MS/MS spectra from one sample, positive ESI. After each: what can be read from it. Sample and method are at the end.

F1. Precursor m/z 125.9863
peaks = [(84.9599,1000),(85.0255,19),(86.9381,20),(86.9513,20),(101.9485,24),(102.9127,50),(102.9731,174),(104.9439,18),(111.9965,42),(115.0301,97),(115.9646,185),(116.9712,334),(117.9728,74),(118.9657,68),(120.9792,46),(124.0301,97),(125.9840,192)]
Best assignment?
Likely inorganic or metal-containing ion. Observed at 801 s.

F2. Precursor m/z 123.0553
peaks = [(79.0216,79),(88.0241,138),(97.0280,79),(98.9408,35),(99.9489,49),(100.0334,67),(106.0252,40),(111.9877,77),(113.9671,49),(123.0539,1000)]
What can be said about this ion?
Ion formula probably C6H7N2O+. This scan alone may not settle the call. Observed at 801 s.

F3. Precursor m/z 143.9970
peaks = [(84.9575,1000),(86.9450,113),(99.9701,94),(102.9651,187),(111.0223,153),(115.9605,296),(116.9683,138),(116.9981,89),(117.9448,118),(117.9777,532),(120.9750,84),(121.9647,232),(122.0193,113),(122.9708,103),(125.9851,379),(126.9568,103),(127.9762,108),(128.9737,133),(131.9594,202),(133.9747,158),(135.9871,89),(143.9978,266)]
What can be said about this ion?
Likely inorganic or metal-containing ion. Observed at 802 s.

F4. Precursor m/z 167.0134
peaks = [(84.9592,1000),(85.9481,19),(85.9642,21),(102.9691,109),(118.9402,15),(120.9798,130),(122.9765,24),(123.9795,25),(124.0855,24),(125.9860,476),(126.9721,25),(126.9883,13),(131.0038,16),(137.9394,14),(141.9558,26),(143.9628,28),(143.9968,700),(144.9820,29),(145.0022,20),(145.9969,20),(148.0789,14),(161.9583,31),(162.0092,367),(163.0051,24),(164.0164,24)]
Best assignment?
Likely inorganic or metal-containing ion. Observed at 802 s.

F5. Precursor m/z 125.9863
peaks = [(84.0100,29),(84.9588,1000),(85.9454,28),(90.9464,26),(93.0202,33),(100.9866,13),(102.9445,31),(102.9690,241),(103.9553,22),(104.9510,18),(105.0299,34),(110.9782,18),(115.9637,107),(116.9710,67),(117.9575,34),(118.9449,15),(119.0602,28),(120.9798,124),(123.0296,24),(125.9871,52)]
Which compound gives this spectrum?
Likely inorganic or metal-containing ion. Observed at 803 s.

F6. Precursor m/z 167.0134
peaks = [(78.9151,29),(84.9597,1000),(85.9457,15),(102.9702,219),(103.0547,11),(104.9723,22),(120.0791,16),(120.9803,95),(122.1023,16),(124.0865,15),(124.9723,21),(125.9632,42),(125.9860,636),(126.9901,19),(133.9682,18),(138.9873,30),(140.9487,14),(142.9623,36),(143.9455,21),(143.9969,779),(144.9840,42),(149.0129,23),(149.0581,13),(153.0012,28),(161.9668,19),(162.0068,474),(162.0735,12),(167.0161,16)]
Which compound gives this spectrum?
Likely inorganic or metal-containing ion. Observed at 803 s.

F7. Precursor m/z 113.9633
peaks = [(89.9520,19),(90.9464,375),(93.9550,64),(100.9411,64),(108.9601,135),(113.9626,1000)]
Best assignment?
Probably not a sample metabolite as such: iron adduct ion, FeC2H4NO+. This scan alone may not settle the call. Observed at 805 s.

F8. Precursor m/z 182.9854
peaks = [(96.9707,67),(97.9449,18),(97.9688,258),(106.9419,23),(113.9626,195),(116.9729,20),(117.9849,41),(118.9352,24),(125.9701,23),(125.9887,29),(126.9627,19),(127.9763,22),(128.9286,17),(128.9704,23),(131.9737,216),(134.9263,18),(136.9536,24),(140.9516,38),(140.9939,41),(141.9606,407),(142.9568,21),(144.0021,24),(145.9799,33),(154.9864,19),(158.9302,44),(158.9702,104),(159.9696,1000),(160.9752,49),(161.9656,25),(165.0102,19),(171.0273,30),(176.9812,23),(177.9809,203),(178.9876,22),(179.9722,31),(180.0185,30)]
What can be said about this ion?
Likely inorganic or metal-containing ion. Observed at 805 s.

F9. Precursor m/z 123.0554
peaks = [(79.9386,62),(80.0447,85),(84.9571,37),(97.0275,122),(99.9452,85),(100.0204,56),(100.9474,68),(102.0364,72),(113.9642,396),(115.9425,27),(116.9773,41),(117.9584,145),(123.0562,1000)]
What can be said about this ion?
Ion formula probably C6H7N2O+. This scan alone may not settle the call. Observed at 806 s.

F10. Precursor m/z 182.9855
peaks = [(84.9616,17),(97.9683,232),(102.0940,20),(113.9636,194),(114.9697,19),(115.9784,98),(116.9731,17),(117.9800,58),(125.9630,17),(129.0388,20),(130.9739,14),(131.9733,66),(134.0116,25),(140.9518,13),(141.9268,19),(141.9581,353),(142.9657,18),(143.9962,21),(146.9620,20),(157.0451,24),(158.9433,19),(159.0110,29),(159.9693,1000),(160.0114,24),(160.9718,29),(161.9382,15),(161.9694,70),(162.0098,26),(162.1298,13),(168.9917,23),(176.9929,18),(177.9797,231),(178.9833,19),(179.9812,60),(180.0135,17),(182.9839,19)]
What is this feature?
Likely inorganic or metal-containing ion. Observed at 806 s.

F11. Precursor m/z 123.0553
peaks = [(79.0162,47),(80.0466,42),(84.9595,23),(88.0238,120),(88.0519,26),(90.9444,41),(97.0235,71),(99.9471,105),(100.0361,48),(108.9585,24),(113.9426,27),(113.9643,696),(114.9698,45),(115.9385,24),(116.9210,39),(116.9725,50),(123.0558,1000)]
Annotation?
Ion formula probably C6H7N2O+. This scan alone may not settle the call. Observed at 807 s.

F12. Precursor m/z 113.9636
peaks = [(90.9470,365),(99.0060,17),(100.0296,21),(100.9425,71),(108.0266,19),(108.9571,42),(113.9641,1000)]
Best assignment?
Likely inorganic or metal-containing ion. Observed at 807 s.

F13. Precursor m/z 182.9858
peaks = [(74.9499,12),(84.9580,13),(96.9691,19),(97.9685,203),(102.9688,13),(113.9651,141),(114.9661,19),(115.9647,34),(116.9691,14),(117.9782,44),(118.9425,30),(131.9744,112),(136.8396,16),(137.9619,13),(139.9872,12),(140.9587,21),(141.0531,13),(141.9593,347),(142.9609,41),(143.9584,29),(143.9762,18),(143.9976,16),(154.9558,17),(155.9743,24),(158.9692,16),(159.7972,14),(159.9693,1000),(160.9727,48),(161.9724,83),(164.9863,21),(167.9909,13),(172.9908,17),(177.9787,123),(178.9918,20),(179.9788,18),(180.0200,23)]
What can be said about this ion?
Likely inorganic or metal-containing ion. Observed at 807 s.

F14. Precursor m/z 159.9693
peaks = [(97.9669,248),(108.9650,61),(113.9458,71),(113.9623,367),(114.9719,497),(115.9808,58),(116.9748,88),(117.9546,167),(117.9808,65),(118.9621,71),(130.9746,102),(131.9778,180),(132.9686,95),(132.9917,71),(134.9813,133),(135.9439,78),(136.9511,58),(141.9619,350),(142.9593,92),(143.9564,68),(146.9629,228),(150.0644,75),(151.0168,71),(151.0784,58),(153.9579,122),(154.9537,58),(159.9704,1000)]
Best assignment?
Likely inorganic or metal-containing ion. Observed at 808 s.

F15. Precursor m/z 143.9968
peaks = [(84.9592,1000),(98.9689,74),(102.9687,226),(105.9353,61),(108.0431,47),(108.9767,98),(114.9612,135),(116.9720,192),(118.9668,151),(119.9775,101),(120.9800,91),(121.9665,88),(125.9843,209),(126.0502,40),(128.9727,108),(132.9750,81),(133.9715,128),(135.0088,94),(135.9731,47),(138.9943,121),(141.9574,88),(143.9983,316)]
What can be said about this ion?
Likely inorganic or metal-containing ion. This scan alone may not settle the call. Observed at 808 s.

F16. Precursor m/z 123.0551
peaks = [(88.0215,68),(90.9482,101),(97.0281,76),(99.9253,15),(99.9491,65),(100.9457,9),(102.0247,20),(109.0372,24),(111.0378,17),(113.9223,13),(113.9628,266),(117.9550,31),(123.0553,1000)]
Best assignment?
Ion formula probably C6H7N2O+. Observed at 808 s.

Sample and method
Source: Mus musculus
Instrument: Bruker impact HD (Q-TOF)
Material: fetal liver
Time: embryonic day 17.5
Data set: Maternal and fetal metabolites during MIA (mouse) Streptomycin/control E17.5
